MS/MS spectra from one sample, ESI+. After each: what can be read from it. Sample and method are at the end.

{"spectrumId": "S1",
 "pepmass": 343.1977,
 "msms": [[70.0649, 100, "C4H8N+"], [72.0808, 4, "C4H10N+"], [81.0332, 3], [84.0444, 4], [84.0805, 10, "C5H10N+"], [86.0962, 23, "C5H12N+"], [87.0551, 6, "C3H7N2O+"], [110.0237, 2], [125.0710, 11, "C6H9N2O+"], [129.1025, 3], [134.0964, 3], [184.1082, 7, "C8H14N3O2+"], [195.0759, 5, "C9H11N2O3+"], [229.1551, 26, "C11H21N2O3+"], [239.1394, 27, "C12H19N2O3+"], [267.1338, 10, "C13H19N2O4+ loss of C2H8N2O"], [287.0615, 2], [309.1453, 12]]}
Annotation: [M+H]+ of C15H26N4O5; a weak lead is Asn-Pro-Ile, CCC(C)C(NC(=O)C1CCCN1C(=O)C(N)CC(N)=O)C(=O)O or something close to it. RT 146 s.
Candidates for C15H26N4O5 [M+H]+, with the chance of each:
- Asn-Pro-Ile, CCC(C)C(NC(=O)C1CCCN1C(=O)C(N)CC(N)=O)C(=O)O (0.14)
- Asn-Pro-Leu, CC(C)CC(NC(=O)C1CCCN1C(=O)C(N)CC(N)=O)C(=O)O (0.08)
- none of these (0.78)

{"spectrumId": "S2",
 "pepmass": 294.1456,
 "msms": [[70.0649, 14, "C4H8N+"], [72.0805, 6, "C4H10N+"], [84.0445, 10, "C4H6NO+"], [84.0807, 28, "C5H10N+"], [86.0963, 11, "C5H12N+"], [100.0393, 8, "C4H6NO2+"], [114.0550, 5, "C5H8NO2+"], [120.0808, 35, "C8H10N+"], [129.1028, 5, "C6H13N2O+"], [135.0916, 7, "C8H11N2+"], [137.0710, 7, "C7H9N2O+"], [147.0783, 5], [147.0918, 26, "C9H11N2+"], [160.0613, 5, "C6H10NO4+"], [161.0637, 8], [165.0660, 16, "C8H9N2O2+"], [165.1025, 100, "C9H13N2O+"], [294.1454, 6, "C14H20N3O4+ (precursor)"]]}
Annotation: Ion formula probably C14H20N3O4+. RT 150 s.

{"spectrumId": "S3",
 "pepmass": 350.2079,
 "msms": [[70.0648, 54, "C4H8N+"], [72.0804, 60, "C4H10N+"], [74.0597, 26, "C3H8NO+"], [84.0441, 25, "C4H6NO+"], [101.0707, 33, "C4H9N2O+"], [128.1067, 19, "C7H14NO+"], [129.1020, 10, "C6H13N2O+"], [134.0962, 43, "C9H12N+"], [140.0817, 10, "C6H10N3O+"], [155.1177, 8, "C8H15N2O+"], [158.0924, 8, "C6H12N3O2+"], [173.1285, 100, "C8H17N2O2+"], [175.1191, 22], [182.1290, 8, "C9H16N3O+"], [183.1129, 17, "C9H15N2O2+"], [200.1395, 10, "C9H18N3O2+"], [255.1454, 13, "C13H21NO4+•"], [272.1723, 10]]}
Annotation: Ion formula probably C18H28N3O4+. Another ion of the same compound would help confirm this. RT 144 s.

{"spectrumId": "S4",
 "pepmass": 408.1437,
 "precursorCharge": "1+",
 "msms": [[84.0443, 19, "C4H6NO+"], [86.0599, 4], [102.0549, 16, "C4H8NO2+"], [104.0528, 37, "C4H10NS+"], [112.0393, 9, "C5H6NO2+"], [122.0600, 12, "C7H8NO+"], [130.0499, 24, "C5H8NO3+"], [131.0161, 4], [133.0318, 54, "C5H9O2S+"], [150.0583, 100, "C5H12NO2S+"], [168.0656, 19, "C8H10NO3+"], [170.0635, 5, "C8H12NOS+"], [181.0608, 3], [199.0713, 8, "C8H11N2O4+"], [216.0691, 25, "C9H14NO3S+"], [241.0821, 4], [262.0745, 9, "C10H16NO5S+"], [279.1012, 33, "C10H19N2O5S+"]]}
Annotation: Tentatively gamma-Glutamyl-gamma-glutamyl-methionine, CSCCC(NC(=O)CCC(NC(=O)CCC(N)C(=O)O)C(=O)O)C(=O)O (C15H25N3O8S, [M+H]+). RT 153 s.
Candidates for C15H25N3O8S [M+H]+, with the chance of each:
- gamma-Glutamyl-gamma-glutamyl-methionine, CSCCC(NC(=O)CCC(NC(=O)CCC(N)C(=O)O)C(=O)O)C(=O)O (0.53)
- none of these (0.47)

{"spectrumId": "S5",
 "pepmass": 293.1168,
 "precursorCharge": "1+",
 "msms": [[68.0493, 8, "C4H6N+"], [70.0649, 14, "C4H8N+"], [72.0440, 14, "C3H6NO+"], [72.0805, 25, "C4H10N+"], [84.0805, 10, "C5H10N+"], [86.0961, 57, "C5H12N+"], [90.0369, 12, "C3H8NS+"], [100.0391, 100, "C4H6NO2+"], [102.0368, 8, "C4H8NS+"], [111.0551, 28, "C5H7N2O+"], [112.0214, 73, "C5H6NS+"], [114.0369, 26, "C5H8NS+"], [114.0548, 38, "C5H8NO2+"], [132.0654, 8, "C5H10NO3+"], [142.0500, 32, "C6H8NO3+"], [160.0605, 85, "C6H10NO4+"], [167.1181, 29, "C9H15N2O+"], [211.1082, 58, "C10H15N2O3+ loss of CH6O2S"]]}
Annotation: Likely formula C11H20N2O5S ([M+H]+, ion C11H21N2O5S+). A better scan would help confirm this. RT 155 s.

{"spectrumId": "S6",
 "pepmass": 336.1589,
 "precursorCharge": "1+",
 "msms": [[60.0442, 8, "C2H6NO+"], [61.0105, 4], [70.0285, 3], [70.0650, 5, "C4H8N+"], [72.0805, 8, "C4H10N+"], [84.0805, 2], [87.0551, 27, "C3H7N2O+"], [98.0600, 3], [104.0527, 10, "C4H10NS+"], [118.0862, 2], [134.0963, 6, "C9H12N+"], [143.0816, 100, "C6H11N2O2+"], [191.0850, 21, "C7H15N2O2S+"]]}
Annotation: [M+H]+ of C13H25N3O5S; a weak lead is Ser-Met-Val, CSCCC(NC(=O)C(N)CO)C(=O)NC(C(=O)O)C(C)C or something close to it. RT 154 s.
Candidates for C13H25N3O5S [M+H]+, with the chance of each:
- Ser-Met-Val, CSCCC(NC(=O)C(N)CO)C(=O)NC(C(=O)O)C(C)C (0.42)
- none of these (0.58)

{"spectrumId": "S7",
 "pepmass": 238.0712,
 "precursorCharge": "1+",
 "msms": [[68.0494, 38, "C4H6N+"], [79.0542, 3], [81.0334, 12, "C5H5O+"], [84.0443, 84, "C4H6NO+"], [96.0443, 13, "C5H6NO+"], [97.0284, 4], [105.0699, 11, "C8H9+"], [107.0491, 10, "C7H7O+"], [114.0549, 100, "C5H8NO2+"], [117.0574, 3], [119.0730, 2], [130.0652, 3], [132.0808, 41, "C9H10N+"], [135.0441, 2], [135.0805, 3], [142.0499, 35, "C6H8NO3+ loss of C5H4O2"], [164.0707, 12, "C9H10NO2+ loss of C2H2O3"], [192.1019, 20]]}
Annotation: Tentatively O=C(CN1C(=O)CCC1C(=O)O)c1ccco1 (C11H11NO5, [M+H]+). RT 149 s.
Candidates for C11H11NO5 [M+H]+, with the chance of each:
- O=C(CN1C(=O)CCC1C(=O)O)c1ccco1 (0.53)
- none of these (0.47)

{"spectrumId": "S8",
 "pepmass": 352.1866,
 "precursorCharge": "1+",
 "msms": [[70.0649, 3], [72.0805, 100, "C4H10N+"], [84.0442, 2], [84.0806, 3], [86.0961, 2], [120.0807, 11, "C8H10N+"], [123.0440, 3], [134.0959, 2], [136.0756, 21, "C8H10NO+"], [143.1178, 37, "C7H15N2O+"], [147.0441, 3], [165.0547, 16, "C9H9O3+"], [171.1128, 10, "C8H15N2O2+"], [177.0187, 3], [182.0813, 25, "C9H12NO3+"], [207.1125, 3], [253.1188, 7, "C12H17N2O4+ loss of C5H9NO"], [352.1862, 4, "C17H26N3O5+ (precursor)"]]}
Annotation: [M+H]+ of C17H25N3O5; a weak lead is Val-Ala-Tyr, CC(NC(=O)C(N)C(C)C)C(=O)NC(Cc1ccc(O)cc1)C(=O)O or something close to it. RT 143 s.
Candidates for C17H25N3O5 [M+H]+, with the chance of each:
- Val-Ala-Tyr, CC(NC(=O)C(N)C(C)C)C(=O)NC(Cc1ccc(O)cc1)C(=O)O (0.54)
- none of these (0.46)

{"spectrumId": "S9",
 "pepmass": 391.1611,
 "msms": [[70.0649, 9, "C4H8N+"], [84.0442, 15, "C4H6NO+"], [84.0806, 8, "C5H10N+"], [86.0962, 14, "C5H12N+"], [102.0549, 5, "C4H8NO2+"], [130.0500, 5, "C5H8NO3+"], [130.0651, 27, "C9H8N+"], [132.0808, 17, "C9H10N+"], [132.1018, 8, "C6H14NO2+"], [144.0655, 6, "C6H10NO3+"], [149.0234, 15, "C8H5O3+"], [159.0917, 100, "C10H11N2+"], [170.0603, 68, "C11H8NO+"], [171.0918, 6, "C11H11N2+"], [173.0926, 9, "C7H13N2O3+"], [199.0868, 15, "C12H11N2O+"], [227.0821, 18, "C13H11N2O2+"], [286.1563, 11]]}
Annotation: [M+H]+ of C18H22N4O6; a weak lead is NC(Cc1c[nH]c2ccccc12)C(=O)NCC(=O)NC(CCC(=O)O)C(=O)O or something close to it. RT 153 s.
Candidates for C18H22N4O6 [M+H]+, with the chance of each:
- NC(Cc1c[nH]c2ccccc12)C(=O)NCC(=O)NC(CCC(=O)O)C(=O)O (0.66)
- none of these (0.34)

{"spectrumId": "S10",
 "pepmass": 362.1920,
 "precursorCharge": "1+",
 "msms": [[70.0648, 17, "C4H8N+"], [72.0806, 12, "C4H10N+"], [74.0598, 48, "C3H8NO+"], [84.0442, 38, "C4H6NO+"], [84.0806, 12, "C5H10N+"], [86.0962, 61, "C5H12N+"], [101.0708, 21, "C4H9N2O+"], [102.0548, 26, "C4H8NO2+"], [112.0755, 9, "C6H10NO+"], [132.1016, 23, "C6H14NO2+"], [140.0706, 74, "C7H10NO2+"], [141.0655, 10, "C6H9N2O2+"], [168.0657, 17, "C8H10NO3+"], [185.0921, 23, "C8H13N2O3+"], [197.1281, 9, "C10H17N2O2+"], [203.1028, 100, "C8H15N2O4+"], [231.0980, 28, "C9H15N2O5+"], [243.1347, 12, "C11H19N2O4+"]]}
Annotation: [M+H]+ of C15H27N3O7; a weak lead is Thr-Glu-Ile, CCC(C)C(NC(=O)C(CCC(=O)O)NC(=O)C(N)C(C)O)C(=O)O or something close to it. RT 156 s.
Candidates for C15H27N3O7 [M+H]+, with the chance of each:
- Thr-Glu-Leu, CC(C)CC(NC(=O)C(CCC(=O)O)NC(=O)C(N)C(C)O)C(=O)O (0.25)
- Thr-Glu-Ile, CCC(C)C(NC(=O)C(CCC(=O)O)NC(=O)C(N)C(C)O)C(=O)O (0.09)
- none of these (0.66)

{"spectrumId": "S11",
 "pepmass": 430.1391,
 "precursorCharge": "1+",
 "msms": [[70.0649, 6, "C4H8N+"], [77.0219, 5], [86.0962, 10, "C5H12N+"], [97.0283, 18, "C5H5O2+"], [98.0317, 8], [132.1018, 4, "C6H14NO2+"], [136.0618, 100, "C5H6N5+"], [137.0650, 38], [141.0658, 7, "C6H9N2O2+"], [147.0275, 16], [148.0308, 7], [159.0764, 9, "C6H11N2O3+"], [165.0383, 13], [166.0419, 7], [187.0716, 5, "C7H11N2O4+"], [187.1439, 4, "C9H19N2O2+"], [201.1234, 7, "C9H17N2O3+"], [247.1291, 7, "C10H19N2O5+"]]}
Annotation: Likely formula C16H23N5O7S ([M+H]+, ion C16H24N5O7S+). A better scan would help confirm this. RT 147 s.
Candidates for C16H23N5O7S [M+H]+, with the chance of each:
- CSCC1OC(n2cnc3c(NC4OC(CO)C(O)C4O)ncnc32)C(O)C1O (in silico) (0.16)
- none of these (0.84)

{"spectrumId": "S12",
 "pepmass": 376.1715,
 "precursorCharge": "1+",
 "msms": [[70.0284, 3], [70.0649, 8, "C4H8N+"], [84.0441, 38, "C4H6NO+"], [84.0806, 4], [86.0961, 100, "C5H12N+"], [88.0390, 11, "C3H6NO2+"], [102.0547, 20, "C4H8NO2+"], [132.1017, 52, "C6H14NO2+"], [139.0500, 5, "C6H7N2O2+"], [155.0813, 6, "C7H11N2O2+"], [181.0608, 36, "C8H9N2O3+"], [182.0451, 5, "C8H8NO4+"], [199.0714, 19, "C8H11N2O4+"], [201.1235, 7, "C9H17N2O3+"], [217.0822, 13, "C8H13N2O5+"], [227.0666, 11, "C9H11N2O5+"], [245.0770, 5, "C9H13N2O6+"], [247.1294, 9, "C10H19N2O5+"]]}
Annotation: [M+H]+ of C15H25N3O8; a weak lead is Glu-Asp-Ile, CCC(C)C(NC(=O)C(CC(=O)O)NC(=O)C(N)CCC(=O)O)C(=O)O or something close to it. Likely class: Polypeptides. RT 144 s.
Candidates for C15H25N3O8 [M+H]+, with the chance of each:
- Glu-Asp-Ile, CCC(C)C(NC(=O)C(CC(=O)O)NC(=O)C(N)CCC(=O)O)C(=O)O (0.28)
- Glu-Asp-Leu, CC(C)CC(NC(=O)C(CC(=O)O)NC(=O)C(N)CCC(=O)O)C(=O)O (0.05)
- none of these (0.67)

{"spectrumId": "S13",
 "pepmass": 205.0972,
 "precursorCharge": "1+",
 "msms": [[74.0234, 3], [91.0541, 3], [115.0545, 3], [117.0699, 4, "C9H9+ loss of C2H4N2O2"], [118.0651, 58, "C8H8N+ loss of C3H5NO2"], [120.0807, 8, "C8H10N+ loss of C3H3NO2"], [130.0652, 3], [132.0808, 16, "C9H10N+ loss of C2H3NO2"], [142.0652, 4, "C10H8N+ loss of CH5NO2"], [143.0729, 6], [144.0809, 22, "C10H10N+ loss of CH3NO2"], [146.0601, 100, "C9H8NO+ loss of C2H5NO"], [159.0918, 7, "C10H11N2+ loss of CH2O2"], [170.0603, 6, "C11H8NO+ loss of H2O + NH3"], [188.0708, 22, "C11H10NO2+ loss of NH3"]]}
Annotation: Likely formula C11H12N2O2 ([M+H]+, ion C11H13N2O2+). RT 148 s.
Candidates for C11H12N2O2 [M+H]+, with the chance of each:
- Tryptophan, NC(Cc1c[nH]c2ccccc12)C(=O)O (0.30)
- none of these (0.70)

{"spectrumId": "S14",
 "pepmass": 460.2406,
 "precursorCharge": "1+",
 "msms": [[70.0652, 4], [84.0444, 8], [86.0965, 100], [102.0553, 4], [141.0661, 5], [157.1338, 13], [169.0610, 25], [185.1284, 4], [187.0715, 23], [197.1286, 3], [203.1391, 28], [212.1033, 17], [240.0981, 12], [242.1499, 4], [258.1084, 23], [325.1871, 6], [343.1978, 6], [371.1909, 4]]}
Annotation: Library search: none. Candidate ion formulas, none certain: C19H34N5O8+ (score 0.27, explains 100%). Small ions: 169.0610 C7H9N2O3+, 157.1338 C8H17N2O+, 141.0661 C6H9N2O2+, 86.0965 C5H12N+, 84.0444 C4H6NO+. RT 143 s.

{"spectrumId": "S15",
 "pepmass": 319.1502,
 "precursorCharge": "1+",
 "msms": [[68.0492, 7, "C4H6N+"], [69.0696, 8, "C5H9+"], [83.0601, 5, "C4H7N2+"], [84.0441, 15, "C4H6NO+"], [86.0961, 77, "C5H12N+"], [93.0444, 3], [96.0441, 6, "C5H6NO+"], [110.0710, 100], [114.0547, 31, "C5H8NO2+"], [130.0497, 10, "C5H8NO3+"], [132.1017, 25, "C6H14NO2+"], [142.0497, 28, "C6H8NO3+"], [156.0768, 4], [170.1176, 3], [198.1125, 13, "C10H16NO3+"], [244.1183, 6, "C11H18NO5+ loss of C2H5NO2"]]}
Annotation: Likely formula C13H22N2O7 ([M+H]+, ion C13H23N2O7+). RT 149 s.

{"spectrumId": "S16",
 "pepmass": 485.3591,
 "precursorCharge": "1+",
 "msms": [[70.0649, 4, "C4H8N+"], [84.0805, 4], [102.0912, 100, "C5H12NO+"], [123.1168, 7, "C9H15+"], [128.1071, 5, "C7H14NO+"], [184.1696, 4, "C11H22NO+ (piece *C1CC(C)(C)N(CCO)C(C)(C)C1)"], [206.0817, 6, "C11H12NO3+"], [224.0924, 6, "C11H14NO4+"], [302.1971, 13, "C15H28NO5+ (piece *OC(=O)CCC(=O)OC1CC(C)(C)N(CCO)C(C)(C)C1)"], [312.1093, 2], [485.3604, 19, "C26H49N2O6+ (precursor)"]]}
Annotation: Likely CC1(C)CC(OC(=O)CCC(=O)OC2CC(C)(C)N(CCO)C(C)(C)C2)CC(C)(C)N1CCO (C26H48N2O6, [M+H]+). RT 142 s.
Candidates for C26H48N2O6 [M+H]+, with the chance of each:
- CC1(C)CC(OC(=O)CCC(=O)OC2CC(C)(C)N(CCO)C(C)(C)C2)CC(C)(C)N1CCO (0.71)
- CCON1C(C)(C)CC(OC(=O)CCC(=O)OC2CC(C)(C)N(OCC)C(C)(C)C2)CC1(C)C (0.04)
- none of these (0.25)

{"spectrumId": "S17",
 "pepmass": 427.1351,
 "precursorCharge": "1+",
 "msms": [[70.0649, 100, "C4H8N+"], [84.0443, 13, "C4H6NO+"], [84.0809, 8, "C5H10N+"], [86.0963, 10, "C5H12N+"], [116.0706, 13, "C5H10NO2+"], [130.0500, 10, "C5H8NO3+"], [185.0923, 17, "C8H13N2O3+"], [190.0497, 8, "C10H8NO3+"], [206.0813, 9, "C11H12NO3+"], [213.1237, 68, "C10H17N2O3+"], [215.1398, 13, "C10H19N2O3+"], [222.0758, 9, "C11H12NO4+"], [224.0916, 14, "C11H14NO4+"], [234.0760, 15, "C12H12NO4+"], [236.0553, 18, "C11H10NO5+"], [279.0991, 11], [280.0822, 56, "C13H14NO6+"], [297.1092, 17]]}
Annotation: Likely formula C18H22N2O10 ([M+H]+, ion C18H23N2O10+). RT 145 s.

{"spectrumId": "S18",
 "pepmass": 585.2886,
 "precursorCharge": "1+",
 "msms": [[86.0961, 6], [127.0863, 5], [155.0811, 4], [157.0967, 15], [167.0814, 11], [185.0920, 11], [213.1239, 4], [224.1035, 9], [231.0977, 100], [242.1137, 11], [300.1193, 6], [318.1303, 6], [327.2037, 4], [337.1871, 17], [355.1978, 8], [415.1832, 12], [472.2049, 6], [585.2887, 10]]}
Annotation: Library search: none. No confident formula. Small ions: 167.0814 C8H11N2O2+, 157.0967 C7H13N2O2+, 127.0863 C6H11N2O+, 86.0961 C5H12N+. RT 144 s.

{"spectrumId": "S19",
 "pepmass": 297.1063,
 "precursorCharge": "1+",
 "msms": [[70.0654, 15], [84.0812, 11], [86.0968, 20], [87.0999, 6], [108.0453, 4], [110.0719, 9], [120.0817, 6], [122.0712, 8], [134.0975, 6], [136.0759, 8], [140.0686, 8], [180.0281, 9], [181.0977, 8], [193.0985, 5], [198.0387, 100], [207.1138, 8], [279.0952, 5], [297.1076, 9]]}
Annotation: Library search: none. No confident formula. Small ions: 136.0759 C8H10NO+, 122.0712 C6H8N3+, 86.0968 C5H12N+, 84.0812 C5H10N+, 70.0654 C4H8N+. RT 148 s.

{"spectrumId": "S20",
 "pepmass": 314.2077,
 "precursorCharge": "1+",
 "msms": [[70.0648, 100, "C4H8N+"], [72.0805, 18, "C4H10N+"], [84.0441, 9, "C4H6NO+"], [84.0805, 3], [86.0961, 75, "C5H12N+"], [110.0599, 3], [110.0709, 3], [132.1017, 27, "C6H14NO2+"], [155.0812, 16, "C7H11N2O2+"], [169.1335, 8, "C9H17N2O+"], [197.1289, 2], [215.1392, 43, "C10H19N2O3+ loss of C5H9NO"]]}
Annotation: Likely formula C15H27N3O4 ([M+H]+, ion C15H28N3O4+). RT 150 s.

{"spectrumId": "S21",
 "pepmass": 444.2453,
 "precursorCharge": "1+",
 "msms": [[70.0650, 100, "C4H8N+"], [72.0807, 13, "C4H10N+"], [84.0442, 38, "C4H6NO+"], [86.0963, 45, "C5H12N+"], [101.0710, 30, "C4H9N2O+"], [115.0869, 11, "C5H11N2O+"], [130.0498, 11, "C5H8NO3+"], [147.0767, 18, "C5H11N2O3+"], [171.1133, 30, "C8H15N2O2+"], [173.0924, 13, "C7H13N2O3+"], [183.1134, 15, "C9H15N2O2+"], [199.1813, 22, "C11H23N2O+"], [218.1143, 28, "C8H16N3O4+"], [226.1197, 22, "C12H18O4+•"], [228.1345, 32, "C10H18N3O3+"], [229.1191, 21, "C10H17N2O4+"], [229.1555, 23, "C11H21N2O3+"], [343.1985, 17]]}
Annotation: Ion formula probably C19H34N5O7+. RT 146 s.

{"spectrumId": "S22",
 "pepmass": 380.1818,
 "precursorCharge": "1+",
 "msms": [[70.0650, 20, "C4H8N+"], [72.0806, 46, "C4H10N+"], [84.0444, 10, "C4H6NO+"], [100.0393, 11, "C4H6NO2+"], [102.0549, 8, "C4H8NO2+"], [106.0487, 6], [120.0808, 100, "C8H10N+"], [122.0600, 6, "C7H8NO+"], [130.0501, 8, "C5H8NO3+"], [134.0965, 44, "C9H12N+"], [135.0278, 12, "C4H7O5+"], [146.0968, 12, "C10H12N+"], [150.0586, 7], [152.0546, 18, "C4H10NO5+"], [168.0662, 7, "C8H10NO3+"], [218.0668, 6, "C8H12NO6+"], [219.1499, 23, "C13H19N2O+"], [281.1082, 6]]}
Annotation: Likely formula C18H25N3O6 ([M+H]+, ion C18H26N3O6+). RT 154 s.
Candidates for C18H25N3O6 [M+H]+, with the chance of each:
- Phe-Val-Asp, CC(C)C(NC(=O)C(N)Cc1ccccc1)C(=O)NC(CC(=O)O)C(=O)O (0.21)
- Val-Phe-Asp, CC(C)C(N)C(=O)NC(Cc1ccccc1)C(=O)NC(CC(=O)O)C(=O)O (0.10)
- Val-Asp-Phe, CC(C)C(N)C(=O)NC(CC(=O)O)C(=O)NC(Cc1ccccc1)C(=O)O (0.07)
- Phe-Asp-Val, CC(C)C(NC(=O)C(CC(=O)O)NC(=O)C(N)Cc1ccccc1)C(=O)O (0.07)
- none of these (0.55)

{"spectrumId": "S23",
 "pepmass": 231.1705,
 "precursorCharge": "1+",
 "msms": [[55.0541, 15, "C4H7+"], [72.0806, 100, "C4H10N+"], [86.0963, 56, "C5H12N+"], [132.1020, 2]]}
Annotation: [M+H]+ of C11H22N2O3; a weak lead is ValylIsoleucine, CCC(C)C(NC(=O)C(N)C(C)C)C(=O)O or something close to it. RT 143 s.

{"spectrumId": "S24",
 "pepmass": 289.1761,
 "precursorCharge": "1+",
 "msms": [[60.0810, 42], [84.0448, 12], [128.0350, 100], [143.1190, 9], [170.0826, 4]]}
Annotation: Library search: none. No confident formula. Small ions: 84.0448 C4H6NO+, 60.0810 C3H10N+. RT 145 s.

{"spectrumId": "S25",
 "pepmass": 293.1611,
 "msms": [[70.0648, 18, "C4H8N+"], [72.0440, 12, "C3H6NO+"], [83.0601, 15, "C4H7N2+"], [84.0441, 47, "C4H6NO+"], [84.0805, 9, "C5H10N+"], [95.0601, 8, "C5H7N2+"], [100.0391, 100, "C4H6NO2+"], [114.0548, 36, "C5H8NO2+"], [119.0490, 11, "C8H7O+"], [123.0439, 9, "C7H7O2+"], [136.0756, 82, "C8H10NO+"], [137.1071, 8, "C8H13N2+"], [139.1229, 12, "C8H15N2+"], [142.0499, 31, "C6H8NO3+"], [160.0605, 84], [165.0547, 20, "C9H9O3+"], [182.0813, 21, "C9H12NO3+"], [219.1611, 29, "C12H19N4+ loss of C2H2O3"]]}
Annotation: Ion formula probably C14H21N4O3+. Another ion of the same compound would help confirm this. RT 146 s.

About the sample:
Species: Amycolatopsis japonicum
MS platform: Orbitrap ID-X
Preparation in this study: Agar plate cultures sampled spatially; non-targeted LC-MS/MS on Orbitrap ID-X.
Setting: agar plate
Study: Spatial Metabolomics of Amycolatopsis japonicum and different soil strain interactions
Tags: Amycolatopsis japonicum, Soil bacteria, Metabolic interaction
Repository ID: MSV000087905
